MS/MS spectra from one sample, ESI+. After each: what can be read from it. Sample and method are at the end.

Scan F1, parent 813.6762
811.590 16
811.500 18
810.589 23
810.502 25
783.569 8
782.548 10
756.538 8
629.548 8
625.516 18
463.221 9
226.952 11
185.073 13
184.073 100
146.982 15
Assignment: Tentatively the lipid SM 42:2;O2 (C47H93N2O6P, [M+H]+). Retention 848 s.

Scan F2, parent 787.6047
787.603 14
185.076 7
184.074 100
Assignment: The ion is C44H85NO8P+. The selected precursor is its M+1 isotope peak. Estimated probability 0.94. Retention 849 s.

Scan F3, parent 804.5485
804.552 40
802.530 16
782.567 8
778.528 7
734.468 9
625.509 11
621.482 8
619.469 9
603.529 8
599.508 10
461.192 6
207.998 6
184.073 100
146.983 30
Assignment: Likely the lipid PC 38:7 (C46H78NO8P, [M+H]+). This scan alone may not settle the call. Estimated probability 0.83. Retention 851 s.

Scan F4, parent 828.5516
828.551 87 C46H80NNaO8P+ (precursor)
770.484 7
760.472 7
756.544 8
647.505 6
646.484 13
645.491 25 C43H65O4+
625.527 6
624.507 6
623.509 11
551.500 8
336.925 6
184.073 100
146.981 29
Assignment: Tentative composition C46H80NNaO8P+. Estimated probability 0.89. Retention 855 s.

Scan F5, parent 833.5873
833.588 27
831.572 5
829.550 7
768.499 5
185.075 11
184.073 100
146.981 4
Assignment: Likely the lipid PC 40:7 (C48H82NO8P, [M+H]+). The selected precursor is its M+1 isotope peak. Estimated probability 0.89. Retention 856 s.

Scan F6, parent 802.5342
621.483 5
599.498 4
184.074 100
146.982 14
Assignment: Likely the lipid PC 38:8 (C46H76NO8P, [M+H]+). Estimated probability 0.89. Retention 857 s.

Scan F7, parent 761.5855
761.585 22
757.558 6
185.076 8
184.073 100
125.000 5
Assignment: Likely the lipid PC 34:1 (C42H82NO8P, [M+H]+). The selected precursor is its M+1 isotope peak. Estimated probability 0.72. Retention 917 s.

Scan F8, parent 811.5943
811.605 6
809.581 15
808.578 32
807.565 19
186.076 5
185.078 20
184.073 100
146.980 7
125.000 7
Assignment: Tentative composition C45H84N2O8P+. This ion alone may not settle the call. Estimated probability 0.79. Retention 921 s.

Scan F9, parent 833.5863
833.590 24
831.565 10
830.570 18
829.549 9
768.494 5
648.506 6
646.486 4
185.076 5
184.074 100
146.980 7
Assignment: Tentatively the lipid PC 40:7 (C48H82NO8P, [M+H]+). The selected precursor is its M+1 isotope peak. Estimated probability 0.63. Retention 925 s.

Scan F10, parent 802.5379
622.486 6
621.479 8
599.502 6 C39H67O4+
184.073 100
146.981 13
125.001 4
Assignment: Likely the lipid PC 38:8 (C46H76NO8P, [M+H]+). Estimated probability 0.88. Retention 928 s.

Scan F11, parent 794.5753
794.572 16 C45H81NO8P+ (precursor)
792.588 15
791.567 7
790.571 10
783.571 6
782.559 8
778.534 7 C44H77NO8P+ loss of CH4
726.553 7
725.547 9 C42H78O7P+ loss of C3H3NO
621.488 5
185.073 10
184.073 100
146.982 18
125.000 6
Assignment: Tentative composition C45H81NO8P+. Retention 931 s.

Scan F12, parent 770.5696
770.566 17 C43H81NO8P+ (precursor)
768.540 9
768.492 19
767.556 7
766.571 6
756.547 7
730.541 4 C40H77NO8P+ loss of C3H4
625.515 5
599.505 5 C39H67O4+
185.079 6
184.074 100
167.979 4
146.982 9
124.998 7
Assignment: Tentative composition C43H81NO8P+. Retention 933 s.

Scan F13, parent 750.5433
750.541 51 C43H77NO7P+ (precursor)
748.523 20
747.513 29
746.505 20
725.566 27
609.525 19 C41H69O3+
484.282 11 C25H43NO6P+
390.275 14 C20H41NO4P+
362.278 19
361.273 24 C23H37O3+
185.076 11
184.074 100
146.980 14
105.071 11 C8H9+
Assignment: Tentative composition C43H77NO7P+. Likely class: Glycerophospholipids. Estimated probability 0.80. Retention 935 s.

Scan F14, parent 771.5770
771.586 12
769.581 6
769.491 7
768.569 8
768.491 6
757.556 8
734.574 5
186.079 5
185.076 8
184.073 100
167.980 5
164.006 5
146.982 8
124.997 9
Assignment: Tentative composition C43H81NO8P+. Retention 935 s.

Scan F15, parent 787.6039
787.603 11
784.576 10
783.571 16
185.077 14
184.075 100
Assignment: The ion is C44H85NO8P+. Likely class: Glycerophospholipids. The selected precursor is its M+1 isotope peak. Estimated probability 0.95. Retention 937 s.

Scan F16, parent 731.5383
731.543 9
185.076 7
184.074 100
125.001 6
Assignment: Tentative composition C39H76N2O8P+. This scan alone may not settle the call. Estimated probability 0.73. Retention 947 s.

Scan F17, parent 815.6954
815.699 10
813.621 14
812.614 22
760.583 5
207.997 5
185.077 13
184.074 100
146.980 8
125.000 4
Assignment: C47H96N2O6P+; most likely C47H95N2O6P as [M+H]+. No structure assigned. This scan alone may not settle the call. Estimated probability 0.80. Retention 949 s.

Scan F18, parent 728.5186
728.518 61 C40H75NO8P+ (precursor)
726.555 10
725.550 13
545.453 5 C35H61O4+
542.487 9
524.476 5
523.469 10 C33H63O4+
362.273 5
361.275 5
184.073 100
146.981 27
Assignment: C40H75NO8P+; most likely C40H74NO8P as [M+H]+. No structure assigned. Likely class: Glycerophospholipids. This scan alone may not settle the call. Estimated probability 0.85. Retention 961 s.

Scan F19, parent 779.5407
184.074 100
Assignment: Likely the lipid PC 36:6 (C44H76NO8P, [M+H]+). The selected precursor is its M+1 isotope peak. Estimated probability 0.80. Retention 962 s.

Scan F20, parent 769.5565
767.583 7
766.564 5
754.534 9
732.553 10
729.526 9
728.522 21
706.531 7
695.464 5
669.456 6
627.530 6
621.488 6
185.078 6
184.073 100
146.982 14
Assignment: Tentative composition C43H79NO8P+. Retention 968 s.

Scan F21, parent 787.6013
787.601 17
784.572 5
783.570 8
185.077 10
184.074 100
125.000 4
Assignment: C43H84N2O8P+; most likely C43H80NO8P as [M+NH4]+. No structure assigned. This scan alone may not settle the call. Estimated probability 0.78. Retention 969 s.

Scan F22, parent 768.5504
766.554 9
755.530 8
754.536 8 C42H77NO8P+ loss of CH2
733.559 6
732.545 6
729.518 14
728.517 20 C40H75NO8P+ loss of C3H4
725.548 4 C42H78O7P+ loss of HNCO
707.538 6 C42H76O6P+ loss of CH3NO2
706.538 5
627.531 5 C41H71O4+
185.077 7
184.073 100
146.982 15
Assignment: Tentative composition C43H79NO8P+. Estimated probability 0.64. Retention 969 s.

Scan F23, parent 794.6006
794.600 17 C46H85NO7P+ (precursor)
792.576 7
782.564 8
755.545 5
754.525 6
732.559 5
729.525 6
728.518 7
606.555 12 C35H77NO4P+
605.547 21 C39H73O4+
523.471 5 C33H63O4+
185.076 7
184.073 100
146.981 19
Assignment: Tentative composition C46H85NO7P+. This scan alone may not settle the call. Estimated probability 0.52. Retention 976 s.

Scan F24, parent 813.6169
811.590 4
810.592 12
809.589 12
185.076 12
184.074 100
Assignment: Tentative composition C45H86N2O8P+. This scan alone may not settle the call. Estimated probability 0.67. Retention 976 s.

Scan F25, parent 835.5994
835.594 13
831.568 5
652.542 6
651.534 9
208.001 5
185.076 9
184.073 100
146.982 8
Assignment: Tentatively the lipid PC 40:6 (C48H84NO8P, [M+H]+). The selected precursor is its M+1 isotope peak. Estimated probability 0.69. Retention 980 s.

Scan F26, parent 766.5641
766.572 13
762.596 8
755.541 13
754.536 24
732.550 20
729.520 8
627.540 10
625.514 5 C34H74O7P+
579.529 6
571.467 7
549.484 5 C35H65O4+
185.074 6
184.074 100
146.983 20
Assignment: C40H81NO10P+; most likely C40H80NO10P as [M+H]+. No structure assigned. This scan alone may not settle the call. Estimated probability 0.78. Retention 982 s.

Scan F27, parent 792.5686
792.578 19 C42H83NO10P+ (precursor)
790.555 10
789.601 13
788.607 9
780.543 7
754.533 9
733.563 6
732.555 6 C40H79NO8P+ loss of C2H4O2
651.532 10 C36H76O7P+
606.551 15
605.551 40 C39H73O4+
185.076 12
184.074 100
146.981 7
Assignment: Likely the lipid PC 34:1;O2 (C42H82NO10P, [M+H]+). This scan alone may not settle the call. Estimated probability 0.76. Retention 983 s.

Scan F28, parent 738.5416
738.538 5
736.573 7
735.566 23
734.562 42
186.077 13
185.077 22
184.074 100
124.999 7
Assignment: Tentative composition C42H77NO7P+. Estimated probability 0.69. Retention 988 s.

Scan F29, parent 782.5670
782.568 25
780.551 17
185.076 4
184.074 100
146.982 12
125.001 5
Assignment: Tentative composition C44H81NO8P+. Estimated probability 0.70. Retention 988 s.

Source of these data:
Organism or sample type: Homo sapiens
Acquired on: maXis
This injection: extract: ethyl acetate:methanol:water 2:2:1; clinical group: cystic fibrosis; material: lung tissue
Title: Cystic Fibrosis Human lung tissue
Keywords: cystic fibrosis, human tissue, lung
